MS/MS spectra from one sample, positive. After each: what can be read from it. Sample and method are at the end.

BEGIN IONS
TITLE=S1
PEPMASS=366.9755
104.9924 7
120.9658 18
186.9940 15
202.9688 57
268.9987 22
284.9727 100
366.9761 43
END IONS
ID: Likely inorganic or metal-containing ion. tR 23 s.

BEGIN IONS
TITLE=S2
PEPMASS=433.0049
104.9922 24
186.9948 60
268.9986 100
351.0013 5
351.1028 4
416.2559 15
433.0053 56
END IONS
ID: Probably not a sample metabolite as such: salt cluster ion, C10H15O10Na6+. tR 23 s.

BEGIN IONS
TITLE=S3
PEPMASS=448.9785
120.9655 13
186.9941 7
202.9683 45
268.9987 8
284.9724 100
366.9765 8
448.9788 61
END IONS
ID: Likely inorganic or metal-containing ion. tR 23 s.

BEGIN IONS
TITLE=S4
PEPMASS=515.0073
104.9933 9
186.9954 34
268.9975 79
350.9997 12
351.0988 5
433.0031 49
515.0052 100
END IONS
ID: Probably not a sample metabolite as such: salt cluster ion, C12H18O12Na7+. tR 24 s.

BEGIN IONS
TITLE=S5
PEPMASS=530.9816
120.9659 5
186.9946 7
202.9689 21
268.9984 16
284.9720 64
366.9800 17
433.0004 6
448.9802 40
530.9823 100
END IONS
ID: Likely inorganic or metal-containing ion. tR 24 s.

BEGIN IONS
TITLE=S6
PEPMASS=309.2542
81.0720 2
123.1172 10 C9H15+
144.9275 4
150.9737 2
170.1172 3 C9H16NO2+
174.0565 1
208.1688 2 C13H22NO+
209.1262 1
227.0715 2
236.1640 27 C14H22NO2+ (C4H11N lost)
249.0459 2
291.1973 1
292.2028 18
309.2541 100 precursor
END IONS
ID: C18H33N2O2+; most likely C18H32N2O2 as [M+H]+. No structure assigned. A better scan would help confirm this. tR 25 s.

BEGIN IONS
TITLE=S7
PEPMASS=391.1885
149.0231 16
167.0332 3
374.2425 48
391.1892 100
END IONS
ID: Ion formula C20H32KO5+; adduct and structure open. This ion alone may not settle the call. tR 26 s.

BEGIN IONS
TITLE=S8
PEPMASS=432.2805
89.0606 5 C4H9O2+ (piece *CCOCCO)
105.0691 5 C8H9+
121.0657 3 C8H9O+
133.0854 10 C6H13O3+ (piece *CCOCCOCCO)
177.1109 6
267.1266 3
371.2181 2
387.1830 18
415.2539 58 C18H39O10+ (NH3 lost)
432.2805 100 precursor
END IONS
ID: [M+NH4]+ of C18H38O10, probably Nonaethylene glycol, OCCOCCOCCOCCOCCOCCOCCOCCOCCO. A better scan would help confirm this. tR 27 s.
Candidates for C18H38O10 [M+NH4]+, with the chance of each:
- Nonaethylene glycol, OCCOCCOCCOCCOCCOCCOCCOCCOCCO 0.80
- other 0.20

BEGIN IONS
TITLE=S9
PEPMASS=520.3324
89.0602 3 C4H9O2+ (piece *CCOCCO)
133.0863 7 C6H13O3+ (piece *CCOCCOCCO)
177.1118 2 C8H17O4+ (piece *CCOCCOCCOCCO)
415.2524 2 C18H39O10+ (piece *OCCOCCOCCOCCOCCOCCOCCOCCOCCO)
467.2714 2
485.2475 2
485.3002 2
503.3062 39 C22H47O12+ (NH3 lost)
520.3312 100 precursor
END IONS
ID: [M+NH4]+ of C22H46O12, probably undecaethylene glycol, OCCOCCOCCOCCOCCOCCOCCOCCOCCOCCOCCO. Likely class: Organooxygen compounds. tR 27 s.
Candidates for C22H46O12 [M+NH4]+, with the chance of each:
- undecaethylene glycol, OCCOCCOCCOCCOCCOCCOCCOCCOCCOCCOCCO 0.80
- other 0.20

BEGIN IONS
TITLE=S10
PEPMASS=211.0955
77.0391 15 C6H5+
81.0712 7
105.0334 43 C7H5O+
105.0719 4
119.0875 8
133.1035 4
147.1189 6
149.0591 100 C9H9O2+ (C2H6O2 lost)
151.0740 5
151.1094 14
179.1019 4
193.1203 12
194.1443 11
211.0956 36 precursor
END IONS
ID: [M+H]+ of C11H14O4; best candidate, uncertain: 2-(2-Hydroxyethoxy)ethyl benzoate, O=C(OCCOCCO)c1ccccc1. Likely class: Benzene and substituted derivatives. A better scan would help confirm this. tR 28 s.
Candidates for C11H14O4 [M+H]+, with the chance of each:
- 2-(2-Hydroxyethoxy)ethyl benzoate, O=C(OCCOCCO)c1ccccc1 0.51
- other 0.49

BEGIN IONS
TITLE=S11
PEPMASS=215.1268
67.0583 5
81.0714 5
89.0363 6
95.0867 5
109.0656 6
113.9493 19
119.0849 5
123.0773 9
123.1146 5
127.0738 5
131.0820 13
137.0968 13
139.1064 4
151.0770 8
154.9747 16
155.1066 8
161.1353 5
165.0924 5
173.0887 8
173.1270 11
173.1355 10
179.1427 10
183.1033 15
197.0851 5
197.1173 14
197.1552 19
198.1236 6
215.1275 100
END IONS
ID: Best ion formula, uncertain: C11H19O4+. A better scan would help confirm this. tR 28 s.

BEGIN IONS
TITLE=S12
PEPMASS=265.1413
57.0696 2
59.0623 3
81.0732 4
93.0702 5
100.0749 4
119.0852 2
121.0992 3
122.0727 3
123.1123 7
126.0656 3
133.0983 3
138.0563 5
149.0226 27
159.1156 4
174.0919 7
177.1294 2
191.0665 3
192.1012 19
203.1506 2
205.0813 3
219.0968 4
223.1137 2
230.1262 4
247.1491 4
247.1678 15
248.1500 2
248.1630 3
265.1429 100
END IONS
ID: Best ion formula, uncertain: C13H22NaO4+. tR 28 s.

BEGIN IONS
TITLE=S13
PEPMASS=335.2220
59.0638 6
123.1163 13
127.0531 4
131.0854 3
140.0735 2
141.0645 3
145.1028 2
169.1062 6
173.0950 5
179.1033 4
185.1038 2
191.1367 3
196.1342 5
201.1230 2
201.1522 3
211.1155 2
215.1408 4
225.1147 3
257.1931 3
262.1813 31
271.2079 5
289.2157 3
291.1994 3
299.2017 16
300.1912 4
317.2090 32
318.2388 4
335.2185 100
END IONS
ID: Neutral losses: 2 H2O to 299.2017. By mass alone: 131.0854 C10H11+, 123.1163 C9H15+. tR 29 s.

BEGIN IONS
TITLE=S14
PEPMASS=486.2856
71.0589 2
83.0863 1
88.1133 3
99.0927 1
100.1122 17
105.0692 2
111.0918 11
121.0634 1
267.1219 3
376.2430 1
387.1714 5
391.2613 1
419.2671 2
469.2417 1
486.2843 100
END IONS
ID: By mass alone: 111.0918 C6H11N2+, 105.0692 C8H9+, 100.1122 C6H14N+, 99.0927 C5H11N2+, 83.0863 C6H11+. tR 32 s.

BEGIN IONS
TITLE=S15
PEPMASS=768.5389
376.2579 100
393.2844 100
751.5092 29 C42H67N6O6+ (NH3 lost)
768.5350 22 precursor
END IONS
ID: [2M+NH4]+ of C21H33N3O3; best candidate, uncertain: CC(C)(C)C(=O)Nc1cc(NC(=O)C(C)(C)C)cc(NC(=O)C(C)(C)C)c1. Likely class: Benzene and substituted derivatives. This ion alone may not settle the call. tR 32 s.

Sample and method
Organism or sample type: Mus musculus
Material: macrophages
Treatment: BSA (control)
Method: QTOF positive mode
Genotype: wild type
Project: Metabolomics Workbench ST000684 - GNPS - Effect of fatty acids on macrophage (wild type versus knockout) lipid levels
